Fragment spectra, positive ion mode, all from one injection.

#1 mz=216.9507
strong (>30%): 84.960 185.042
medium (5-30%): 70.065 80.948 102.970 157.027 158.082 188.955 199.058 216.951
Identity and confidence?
Reads as inorganic or metal-containing ion. A better scan would help confirm this. Observed at 0.3 min.

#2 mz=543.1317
strong (>30%): 381.079 [C15H18NaO10+] 543.132 [precursor]
medium (5-30%): 200.974
weak (<5%): 158.964 196.868 199.111 [C14H15O+] 453.318 485.303
Annotation?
Ion formula probably C21H28NaO15+. Observed at 0.3 min.

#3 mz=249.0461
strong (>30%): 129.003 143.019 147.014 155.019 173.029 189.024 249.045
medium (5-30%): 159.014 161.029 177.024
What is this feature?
Losses from the precursor: C2H4O2 to 189.024. Observed at 0.3 min.

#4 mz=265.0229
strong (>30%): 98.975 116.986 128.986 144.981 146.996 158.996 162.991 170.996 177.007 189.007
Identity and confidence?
Reads as calcium adduct ion (CaC7H13O8+). Observed at 0.3 min.

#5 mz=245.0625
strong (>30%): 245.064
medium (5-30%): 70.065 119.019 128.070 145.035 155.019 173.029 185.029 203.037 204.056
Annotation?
Unknown. Observed at 0.3 min.

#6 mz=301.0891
strong (>30%): 198.986 [C5H4NaO7+] 301.089 [precursor]
medium (5-30%): 173.030 [C3H9O8+] 180.894 180.975 210.986 216.996 [C5H6NaO8+] 221.051 228.997 240.996
What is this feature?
Ion formula probably C11H18NaO8+. Another ion of the same compound would help confirm this. Observed at 0.3 min.

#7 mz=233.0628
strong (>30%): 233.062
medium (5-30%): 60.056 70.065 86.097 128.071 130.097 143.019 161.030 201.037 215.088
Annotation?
Losses from the precursor: CH4O to 201.037. Low-mass fragments fit 128.071 C6H10NO2+, 70.065 C4H8N+. Observed at 0.3 min.

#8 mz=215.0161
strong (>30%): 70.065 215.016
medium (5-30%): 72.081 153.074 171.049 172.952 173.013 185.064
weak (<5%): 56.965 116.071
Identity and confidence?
Unknown. Observed at 0.4 min.

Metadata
Species: Homo sapiens
Mass spectrometer: Q Exactive
Preparation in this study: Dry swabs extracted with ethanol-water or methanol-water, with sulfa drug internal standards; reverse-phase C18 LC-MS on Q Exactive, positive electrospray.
Material: nasal cavity swab
Extract: ethanol-water (1:1)
Time: day 15
Treatment: bacteriophage therapy with antibiotics
Method: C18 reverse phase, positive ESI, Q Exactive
Clinical group: Staphylococcus aureus device infection
Dataset: Bacteriophage
Tags: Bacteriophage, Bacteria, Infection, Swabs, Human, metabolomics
